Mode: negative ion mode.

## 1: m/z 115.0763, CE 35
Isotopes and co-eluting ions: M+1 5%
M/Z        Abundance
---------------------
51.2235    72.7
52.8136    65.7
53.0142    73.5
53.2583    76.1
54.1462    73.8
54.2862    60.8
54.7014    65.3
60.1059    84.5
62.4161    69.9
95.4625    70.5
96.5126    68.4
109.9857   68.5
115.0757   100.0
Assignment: Best ion formula, uncertain: C6H11O2-. This scan alone may not settle the call. Much of the strong signal is not assigned to this ion. tR 1349 s.

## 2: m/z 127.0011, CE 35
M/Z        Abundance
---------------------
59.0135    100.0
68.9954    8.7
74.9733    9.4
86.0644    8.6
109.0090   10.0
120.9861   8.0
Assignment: Best ion formula, uncertain: C3H2F3O2-. This scan alone may not settle the call. Much of the strong signal is not assigned to this ion. tR 1353 s.

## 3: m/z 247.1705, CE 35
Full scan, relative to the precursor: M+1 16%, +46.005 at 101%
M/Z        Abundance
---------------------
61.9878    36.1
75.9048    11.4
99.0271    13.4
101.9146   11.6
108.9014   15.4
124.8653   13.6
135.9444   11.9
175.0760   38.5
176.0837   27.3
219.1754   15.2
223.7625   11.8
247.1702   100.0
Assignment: Best ion formula, uncertain: C16H23O2-. tR 1361 s.

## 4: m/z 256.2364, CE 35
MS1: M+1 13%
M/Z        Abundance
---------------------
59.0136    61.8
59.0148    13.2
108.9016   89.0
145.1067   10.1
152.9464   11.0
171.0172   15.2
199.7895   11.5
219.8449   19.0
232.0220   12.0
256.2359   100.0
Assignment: The ion is C16H31O2-. The selected precursor is its M+1 isotope peak. tR 1355 s.

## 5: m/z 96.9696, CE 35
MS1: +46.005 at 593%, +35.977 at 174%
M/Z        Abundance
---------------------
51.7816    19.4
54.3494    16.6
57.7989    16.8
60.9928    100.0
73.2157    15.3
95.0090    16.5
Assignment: Best ion formula, uncertain: CH2ClO3-. This scan alone may not settle the call. tR 1362 s.
Chance of each structure: 20% Carbonic acid, O=C(O)O as [M+Cl]-; 6% chloromethanetriol, OC(O)(O)Cl as [M-H]-; 74% other
Peak formulas, by exact mass: 60.9928: CHO3- loss of HCl

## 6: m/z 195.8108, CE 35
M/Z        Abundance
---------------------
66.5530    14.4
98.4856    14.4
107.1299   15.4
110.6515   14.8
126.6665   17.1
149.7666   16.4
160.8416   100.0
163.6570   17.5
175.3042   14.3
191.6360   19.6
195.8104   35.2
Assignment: Likely inorganic or metal-containing ion. This scan alone may not settle the call. tR 1361 s.

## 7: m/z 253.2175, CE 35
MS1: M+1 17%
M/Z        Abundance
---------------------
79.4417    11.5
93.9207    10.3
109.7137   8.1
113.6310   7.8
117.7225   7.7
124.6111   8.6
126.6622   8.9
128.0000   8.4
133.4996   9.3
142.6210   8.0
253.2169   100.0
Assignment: Best ion formula, uncertain: C16H29O2-. This scan alone may not settle the call. tR 1351 s.

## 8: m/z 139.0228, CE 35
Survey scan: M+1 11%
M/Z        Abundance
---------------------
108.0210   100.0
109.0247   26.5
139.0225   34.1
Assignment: The ion is C6H4NO3-. The selected precursor is its M+1 isotope peak. tR 1350 s.

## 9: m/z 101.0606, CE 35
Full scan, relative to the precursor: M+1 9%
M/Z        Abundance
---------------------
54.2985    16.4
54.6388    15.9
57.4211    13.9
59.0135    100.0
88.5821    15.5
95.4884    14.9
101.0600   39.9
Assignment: The ion is C5H9O2-. This scan alone may not settle the call. tR 1353 s.
Peak formulas, by exact mass: 101.0600: C5H9O2- (precursor); 59.0135: C2H3O2- loss of C3H6

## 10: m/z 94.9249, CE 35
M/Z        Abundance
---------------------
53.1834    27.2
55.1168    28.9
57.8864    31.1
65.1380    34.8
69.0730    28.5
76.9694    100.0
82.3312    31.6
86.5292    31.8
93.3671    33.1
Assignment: Likely inorganic or metal-containing ion. This scan alone may not settle the call. tR 1348 s.

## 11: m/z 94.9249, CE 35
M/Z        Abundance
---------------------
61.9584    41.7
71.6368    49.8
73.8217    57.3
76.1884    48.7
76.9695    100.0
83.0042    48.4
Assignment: Likely inorganic or metal-containing ion. This scan alone may not settle the call. tR 1353 s.

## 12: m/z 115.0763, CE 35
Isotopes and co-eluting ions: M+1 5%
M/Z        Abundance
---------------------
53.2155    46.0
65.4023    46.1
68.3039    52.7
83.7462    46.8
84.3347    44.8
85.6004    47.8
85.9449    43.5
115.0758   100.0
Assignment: Best ion formula, uncertain: C6H11O2-. This scan alone may not settle the call. Much of the strong signal is not assigned to this ion. tR 1355 s.

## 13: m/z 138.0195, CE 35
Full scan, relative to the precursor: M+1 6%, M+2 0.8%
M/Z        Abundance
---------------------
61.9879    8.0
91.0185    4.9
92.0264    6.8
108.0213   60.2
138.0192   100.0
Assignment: The ion is C6H4NO3-. tR 1354 s.

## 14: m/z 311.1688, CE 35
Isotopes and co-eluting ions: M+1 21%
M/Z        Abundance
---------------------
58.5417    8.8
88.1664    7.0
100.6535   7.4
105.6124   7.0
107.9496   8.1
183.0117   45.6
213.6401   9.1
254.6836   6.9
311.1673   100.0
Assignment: The ion is C17H27O3S-. This scan alone may not settle the call. tR 1359 s.

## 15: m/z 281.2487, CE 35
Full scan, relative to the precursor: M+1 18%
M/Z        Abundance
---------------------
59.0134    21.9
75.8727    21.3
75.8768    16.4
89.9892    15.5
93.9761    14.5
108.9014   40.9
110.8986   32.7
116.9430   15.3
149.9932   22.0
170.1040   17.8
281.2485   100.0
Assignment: Best ion formula, uncertain: C18H33O2-. This scan alone may not settle the call. Much of the strong signal is not assigned to this ion. tR 1347 s.

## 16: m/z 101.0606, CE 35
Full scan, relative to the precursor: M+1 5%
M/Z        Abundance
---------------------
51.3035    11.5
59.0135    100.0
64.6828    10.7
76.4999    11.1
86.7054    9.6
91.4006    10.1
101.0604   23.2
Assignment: Likely formula C5H10O2 ([M-H]-, ion C5H9O2-). This scan alone may not settle the call. tR 1348 s.
Peak formulas, by exact mass: 101.0604: C5H9O2- (precursor); 59.0135: C2H3O2- loss of C3H6

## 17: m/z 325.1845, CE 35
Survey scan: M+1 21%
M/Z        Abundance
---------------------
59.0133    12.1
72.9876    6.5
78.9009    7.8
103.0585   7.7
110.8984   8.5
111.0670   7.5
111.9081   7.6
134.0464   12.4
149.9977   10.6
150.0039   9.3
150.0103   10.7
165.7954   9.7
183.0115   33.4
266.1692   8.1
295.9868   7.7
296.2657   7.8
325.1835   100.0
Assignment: Best ion formula, uncertain: C18H29O3S-. This scan alone may not settle the call. tR 1349 s.

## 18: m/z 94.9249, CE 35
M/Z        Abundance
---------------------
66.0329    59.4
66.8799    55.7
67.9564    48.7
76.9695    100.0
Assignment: Likely inorganic or metal-containing ion. tR 1359 s.

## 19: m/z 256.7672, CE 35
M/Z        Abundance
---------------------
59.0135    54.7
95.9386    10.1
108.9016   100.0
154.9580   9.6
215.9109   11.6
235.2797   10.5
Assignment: Likely inorganic or metal-containing ion. The spectrum may be mixed. tR 1361 s.

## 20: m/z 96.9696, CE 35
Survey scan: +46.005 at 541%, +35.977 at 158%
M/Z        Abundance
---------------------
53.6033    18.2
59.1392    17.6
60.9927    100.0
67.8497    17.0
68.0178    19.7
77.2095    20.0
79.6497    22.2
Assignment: Best ion formula, uncertain: CH2ClO3-. This scan alone may not settle the call. Much of the strong signal is not assigned to this ion. tR 1351 s.

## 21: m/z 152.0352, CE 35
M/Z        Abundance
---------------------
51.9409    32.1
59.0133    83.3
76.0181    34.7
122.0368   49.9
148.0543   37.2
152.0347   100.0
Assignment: Likely formula C7H7NO3 ([M-H]-, ion C7H6NO3-). tR 1363 s.

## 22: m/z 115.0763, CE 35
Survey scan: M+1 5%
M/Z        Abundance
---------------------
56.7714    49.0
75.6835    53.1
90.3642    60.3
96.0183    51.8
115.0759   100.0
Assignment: Best ion formula, uncertain: C6H11O2-. This scan alone may not settle the call. Much of the strong signal is not assigned to this ion. tR 1360 s.

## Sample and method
Sample origin: Vibrio cholerae
Acquired on: Thermo Fusion Orbitrap
Method: hilic neg
Strain: N16961 background
Material: bacterial cells
Sample: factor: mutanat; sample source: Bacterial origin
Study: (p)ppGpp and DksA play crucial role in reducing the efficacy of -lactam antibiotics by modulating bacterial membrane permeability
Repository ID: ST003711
